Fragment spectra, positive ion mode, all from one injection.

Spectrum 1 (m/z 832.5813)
830.566:71
774.508:63 <C42H74NNaO8P+ loss of C4H10>
773.503:115
770.478:63
650.512:73
649.517:120
185.079:112
184.074:999
146.982:236 <C2H5NaO4P+>
86.096:63 <C5H12N+>
ID: Best ion formula, uncertain: C46H84NNaO8P+. It comes off at 383 s.

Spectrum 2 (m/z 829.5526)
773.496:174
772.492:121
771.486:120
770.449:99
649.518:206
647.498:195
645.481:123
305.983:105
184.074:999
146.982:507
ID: A weak lead: PC 40:9, C48H78NO8P, [M+H]+. The selected precursor is its M+1 isotope peak. It comes off at 392 s.

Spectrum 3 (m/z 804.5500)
804.552:433 <C44H80NNaO8P+ precursor>
746.481:214
745.478:510 <C41H71NaO8P+ loss of C3H9N>
623.495:152
622.487:369
621.483:999
599.503:197
313.272:158 <C19H37O3+>
184.073:855
146.983:820 <C2H5NaO4P+>
ID: A weak lead: PC 36:4, C44H80NO8P, [M+Na]+. It comes off at 397 s.

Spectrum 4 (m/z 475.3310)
275.153:105 <C19H19N2+>
259.188:160
258.186:999 <C17H24NO+>
243.159:66
242.155:66 <C16H20NO+>
230.154:31
228.140:48 <C15H18NO+>
216.139:57 <C14H18NO+>
215.132:58
188.107:30
ID: Best ion formula, uncertain: C31H43N2O2+. A better scan would help confirm this. It comes off at 401 s.

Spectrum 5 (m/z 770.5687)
768.542:88
709.478:70
585.488:107 <C38H65O4+>
563.510:52
341.309:40
185.077:77
184.074:999 <C5H15NO4P+>
146.982:237
125.000:46 <C2H6O4P+>
86.098:72 <C5H12N+>
ID: Ion C43H81NO8P+, likely [M+H]+ of C43H80NO8P; structure open. Likely class: Glycerophospholipids. It comes off at 402 s.

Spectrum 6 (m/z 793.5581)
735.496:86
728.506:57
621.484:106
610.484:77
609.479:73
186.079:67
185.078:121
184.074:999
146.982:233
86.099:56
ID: Best ion formula, uncertain: C45H79NO8P+. It comes off at 407 s.

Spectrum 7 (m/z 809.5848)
807.577:38
625.515:75
604.537:34
265.268:42
185.075:84
184.073:999 <C5H15NO4P+>
164.991:33
146.982:143
124.997:32
86.095:30
ID: Best ion formula, uncertain: C45H82N2O8P+. A better scan would help confirm this. It comes off at 415 s.

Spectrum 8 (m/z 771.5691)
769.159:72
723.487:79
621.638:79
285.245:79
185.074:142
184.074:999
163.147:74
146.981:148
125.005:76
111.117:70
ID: Best ion formula, uncertain: C43H81NO8P+. The selected precursor is its M+1 isotope peak. It comes off at 434 s.

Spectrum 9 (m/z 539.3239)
539.325:115 <C31H49NaO4P+ precursor>
498.277:232
497.279:999 <C28H43NaO4P+ loss of C3H6>
442.219:96
441.216:307 <C24H35NaO4P+ loss of C7H14>
364.174:82
309.112:86
282.273:130
197.070:86
172.128:92
ID: Best ion formula, uncertain: C31H49NaO4P+. This ion alone may not settle the call. It comes off at 436 s.

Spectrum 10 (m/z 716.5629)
538.520:118 <C34H68NO3+>
536.507:88 <C34H66NO3+>
520.506:134 <C34H66NO2+>
518.491:97 <C34H64NO2+>
282.281:266 <C18H36NO+>
265.265:151
264.268:999 <C18H34N+>
253.267:92
252.269:396 <C17H34N+>
184.072:104 <C9H12O4+•>
ID: A weak lead: HexCer 34:1;O3, C40H77NO9, [M+H]+. It comes off at 438 s.

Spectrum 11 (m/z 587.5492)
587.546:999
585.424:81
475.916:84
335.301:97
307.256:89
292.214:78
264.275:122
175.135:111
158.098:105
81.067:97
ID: Best ion formula, uncertain: C36H72N2NaO2+. This ion alone may not settle the call. It comes off at 439 s.

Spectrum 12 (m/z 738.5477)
738.545:851 <C42H77NO7P+ precursor>
186.079:98
185.074:248
184.074:999 <C5H15NO4P+>
175.138:107
146.983:90
125.000:117 <C2H6O4P+>
103.075:86 <C5H11O2+>
99.083:82
86.095:100
ID: A weak lead: PC O-34:5, C42H76NO7P, [M+H]+. A better scan would help confirm this. It comes off at 440 s.

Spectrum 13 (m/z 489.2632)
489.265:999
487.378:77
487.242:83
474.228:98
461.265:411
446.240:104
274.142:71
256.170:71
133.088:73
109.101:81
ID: Best ion formula, uncertain: C32H33N4O+. A better scan would help confirm this. It comes off at 441 s.

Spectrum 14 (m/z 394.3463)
394.345:999 <C28H44N+ precursor>
355.256:31
323.254:29
322.253:41 <C23H32N+ loss of C5H12>
149.028:18
135.099:53
134.097:271 <C9H12N+>
106.068:26
106.050:23
94.066:19 <C6H8N+>
ID: Ion C28H44N+, likely [M+H]+ of C28H43N; structure open. Likely class: Benzene and substituted derivatives. A better scan would help confirm this. It comes off at 444 s.
Candidates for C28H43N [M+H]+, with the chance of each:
- DODPA, CC(C)(C)CC(C)(C)c1ccc(Nc2ccc(C(C)(C)CC(C)(C)C)cc2)cc1, p=30%
- CCCCCC(C)(C)c1ccc(Nc2ccc(C(C)(C)CCCCC)cc2)cc1, p=11%
- CCC(C)(C)C(C)(C)c1ccc(Nc2ccc(C(C)(C)C(C)(C)CC)cc2)cc1, p=4%
- other, p=55%

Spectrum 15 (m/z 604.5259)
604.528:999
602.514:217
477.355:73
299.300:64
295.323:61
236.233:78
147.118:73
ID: Best ion formula, uncertain: C36H71NNaO4+. This ion alone may not settle the call. It comes off at 445 s.

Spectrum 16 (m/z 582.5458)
558.009:103
292.307:105
282.283:292
265.272:138
264.269:999 <C18H34N+>
252.268:205 <C17H34N+>
238.236:91
111.119:103
107.086:89 <C8H11+>
99.083:110
ID: Likely the lipid Cer 36:1;O3 (C36H71NO4, [M+H]+). It comes off at 446 s.

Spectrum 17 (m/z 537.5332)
300.305:51
299.304:186 <C18H39N2O+>
284.284:54
283.284:213
282.279:999 <C18H36NO+>
281.295:124 <C18H37N2+>
264.265:169
264.238:61
252.267:68 <C17H34N+>
236.237:51 <C16H30N+>
ID: Best ion formula, uncertain: C34H69N2O2+. It comes off at 448 s.
Candidates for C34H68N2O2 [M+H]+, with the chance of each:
- N-[2-(hexadecanoylamino)ethyl]hexadecanamide, CCCCCCCCCCCCCCCC(=O)NCCNC(=O)CCCCCCCCCCCCCCC, p=33%
- N-(2-aminoethyl)-N-hexadecanoylhexadecanamide, CCCCCCCCCCCCCCCC(=O)N(CCN)C(=O)CCCCCCCCCCCCCCC, p=4%
- other, p=63%

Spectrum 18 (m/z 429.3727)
429.372:158 <C29H49O2+ precursor>
219.140:99
205.122:225 <C13H17O2+>
191.107:233 <C12H15O2+>
177.091:223 <C11H13O2+>
175.113:93 <C12H15O+>
165.092:999 <C10H13O2+>
163.112:190 <C11H15O+>
159.115:111
149.097:190 <C10H13O+>
ID: Ion C29H49O2+, likely [M+H]+ of C29H48O2; structure open. It comes off at 454 s.
Candidates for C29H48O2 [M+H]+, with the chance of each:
- C=C(C)CCCC(C)CCCC(C)CCCC1(C)CCc2c(C)c(O)c(C)c(C)c2O1, p=30%
- C=C(C)C(CCC(C)CCCC(C)C)CCC1(C)CCc2c(C)c(O)c(C)c(C)c2O1, p=3%
- other, p=67%

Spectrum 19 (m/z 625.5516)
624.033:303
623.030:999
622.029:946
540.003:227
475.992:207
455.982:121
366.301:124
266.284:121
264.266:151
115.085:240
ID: Best ion formula, uncertain: C37H73N2O5+. A better scan would help confirm this. Much of the strong signal is not assigned to this ion. It comes off at 457 s.

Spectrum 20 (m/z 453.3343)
453.340:123
245.155:67 <C16H21O2+>
226.250:69
206.048:59
205.053:150
205.028:42
188.036:57
187.037:999 <C9H8NaO3+>
108.084:65
ID: Best ion formula, uncertain: C28H46NaO3+. This ion alone may not settle the call. It comes off at 460 s.

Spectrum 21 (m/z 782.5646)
782.569:214 <C42H82NNaO8P+ precursor>
780.548:135
723.493:283 <C39H73NaO8P+ loss of C3H9N>
721.477:152
600.502:128
599.501:173
597.486:227
239.239:131
184.073:999
146.982:791 <C2H5NaO4P+>
ID: Best ion formula, uncertain: C42H82NNaO8P+. It comes off at 460 s.

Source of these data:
Organism: Mus musculus
Instrument: impact
Genotype: ApoE knockout
Material: feces
Title: ApoE-Knockout Mice Hypoxia Antibiotics
